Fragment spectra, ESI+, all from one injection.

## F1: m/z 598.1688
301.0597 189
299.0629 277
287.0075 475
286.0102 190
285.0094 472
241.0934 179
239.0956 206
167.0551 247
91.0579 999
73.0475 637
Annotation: Likely siloxane background ion. Estimated probability 0.95. It comes off at 24.7 min.

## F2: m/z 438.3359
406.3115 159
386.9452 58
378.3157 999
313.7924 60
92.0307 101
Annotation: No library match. Candidate ion formulas, none certain: C29H44NO2+ (63% of fragment height). Neutral losses: CH4O to 406.3115, C2H4O2 to 378.3157. It comes off at 23.5 min.

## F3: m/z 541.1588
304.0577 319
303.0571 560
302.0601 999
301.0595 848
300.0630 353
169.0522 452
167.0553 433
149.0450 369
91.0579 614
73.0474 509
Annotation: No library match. No confident formula. Small ions: 149.0450 C5H9O5+. It comes off at 24.2 min.

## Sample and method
Organism: Caenorhabditis elegans
Acquired on: Q Exactive HF
Preparation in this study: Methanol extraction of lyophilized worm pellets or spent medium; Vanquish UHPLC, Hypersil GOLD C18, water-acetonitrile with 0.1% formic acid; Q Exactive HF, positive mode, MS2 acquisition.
Study design: Comparative metabolomics of C. elegans mutants lacking lysosome-related organelles (glo-1) or carboxylesterases (cest genes) against wild type, to find which modular ascarosides and glucosides depend on them. Worm body (endo) and spent medium (exo) extracts were analysed.
Genotype: wild type (N2)
Material: worm body (endo-metabolome)
Method: MS2 acquisition: prm
Data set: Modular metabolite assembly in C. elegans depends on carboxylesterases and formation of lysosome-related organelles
